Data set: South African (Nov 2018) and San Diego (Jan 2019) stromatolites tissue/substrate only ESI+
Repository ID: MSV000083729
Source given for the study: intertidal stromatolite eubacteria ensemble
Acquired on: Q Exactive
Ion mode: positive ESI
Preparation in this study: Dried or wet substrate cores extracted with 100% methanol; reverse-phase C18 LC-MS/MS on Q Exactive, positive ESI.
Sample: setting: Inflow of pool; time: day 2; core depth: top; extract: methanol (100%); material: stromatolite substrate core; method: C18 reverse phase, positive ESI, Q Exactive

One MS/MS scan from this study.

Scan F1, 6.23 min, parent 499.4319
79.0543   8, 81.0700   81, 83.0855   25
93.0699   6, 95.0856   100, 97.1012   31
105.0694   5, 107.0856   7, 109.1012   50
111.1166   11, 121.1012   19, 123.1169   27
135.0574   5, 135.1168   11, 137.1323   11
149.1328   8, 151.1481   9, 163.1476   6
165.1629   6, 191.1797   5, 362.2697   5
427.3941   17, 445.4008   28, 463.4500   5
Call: Ion formula probably C25H59N2O7+. This ion alone may not settle the call. Estimated probability 0.88.
Peaks:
m/z 79.0543 C6H7+
m/z 81.0700 C6H9+
m/z 83.0855 C6H11+
m/z 93.0699 C7H9+
m/z 95.0856 C7H11+
m/z 97.1012 C7H13+
m/z 105.0694 C8H9+
m/z 107.0856 C8H11+
m/z 109.1012 C8H13+
m/z 111.1166 C8H15+
m/z 121.1012 C9H13+
m/z 123.1169 C9H15+
m/z 135.1168 C10H15+
m/z 137.1323 C10H17+
m/z 149.1328 C11H17+
m/z 151.1481 C11H19+
m/z 163.1476 C12H19+
m/z 191.1797 C14H23+
m/z 445.4008 C25H53N2O4+ (3 H2O lost)
